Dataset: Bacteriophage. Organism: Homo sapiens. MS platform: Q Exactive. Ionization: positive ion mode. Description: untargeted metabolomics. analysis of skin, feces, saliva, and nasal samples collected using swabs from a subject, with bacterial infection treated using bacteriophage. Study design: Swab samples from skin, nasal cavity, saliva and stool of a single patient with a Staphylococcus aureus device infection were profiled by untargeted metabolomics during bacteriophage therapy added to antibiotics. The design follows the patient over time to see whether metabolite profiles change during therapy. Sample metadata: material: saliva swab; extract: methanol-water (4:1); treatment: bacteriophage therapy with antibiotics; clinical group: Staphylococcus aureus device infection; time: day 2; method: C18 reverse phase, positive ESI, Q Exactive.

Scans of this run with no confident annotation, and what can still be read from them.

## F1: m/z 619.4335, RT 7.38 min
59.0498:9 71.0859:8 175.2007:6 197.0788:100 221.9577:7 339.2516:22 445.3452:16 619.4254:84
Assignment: Low-mass fragments fit 71.0859 C5H11+, 59.0498 C3H7O+. Formula candidates: C38H60NaO5+ (score 0.11, explains 83%).

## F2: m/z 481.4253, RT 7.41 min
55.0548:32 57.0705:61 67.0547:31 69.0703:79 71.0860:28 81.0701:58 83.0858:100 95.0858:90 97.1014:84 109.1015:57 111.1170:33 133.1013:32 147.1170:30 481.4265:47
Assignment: Tentative composition C30H57O4+. This spectrum alone may not be enough to confirm it. Confidence 0.60.
Peak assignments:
- 55.0548: C4H7+
- 57.0705: C4H9+
- 67.0547: C5H7+
- 69.0703: C5H9+
- 71.0860: C5H11+
- 81.0701: C6H9+
- 83.0858: C6H11+
- 95.0858: C7H11+
- 97.1014: C7H13+
- 109.1015: C8H13+
- 111.1170: C8H15+
- 133.1013: C10H13+
- 147.1170: C11H15+
- 481.4265: C30H57O4+ precursor

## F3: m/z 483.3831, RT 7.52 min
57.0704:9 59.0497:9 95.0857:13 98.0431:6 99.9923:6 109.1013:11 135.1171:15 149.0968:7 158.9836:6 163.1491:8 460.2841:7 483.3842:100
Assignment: Tentative composition C32H51O3+. Confidence 0.77.
Peak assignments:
- 57.0704: C4H9+
- 59.0497: C3H7O+
- 95.0857: C7H11+
- 109.1013: C8H13+
- 135.1171: C10H15+
- 149.0968: C10H13O+
- 163.1491: C12H19+
- 483.3842: C32H51O3+ precursor
Ranked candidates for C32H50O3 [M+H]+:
- CC(C)CC1CCC2(CO)CCC3(C)C(CCC4C5(C)C=C(C=O)C(=O)C(C)(C)C5CCC43C)C12 0.11
- CCC1(C)CCC(C)(C(C)=O)CC1C1=CC(=O)C2C3(C)CCC(=O)C(C)(C)C3CCC2(C)C1(C)C 0.03
- something else 0.86

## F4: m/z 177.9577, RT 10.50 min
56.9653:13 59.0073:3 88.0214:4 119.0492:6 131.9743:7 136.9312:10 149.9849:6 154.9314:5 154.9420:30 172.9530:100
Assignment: Likely inorganic or metal-containing ion. Confidence 0.80.

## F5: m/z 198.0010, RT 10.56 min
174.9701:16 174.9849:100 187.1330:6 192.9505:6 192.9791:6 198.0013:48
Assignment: Likely inorganic or metal-containing ion. Confidence 0.65.

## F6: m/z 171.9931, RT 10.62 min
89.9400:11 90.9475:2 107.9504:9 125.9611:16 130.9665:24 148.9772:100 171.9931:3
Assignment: Likely inorganic or metal-containing ion. Confidence 0.80.
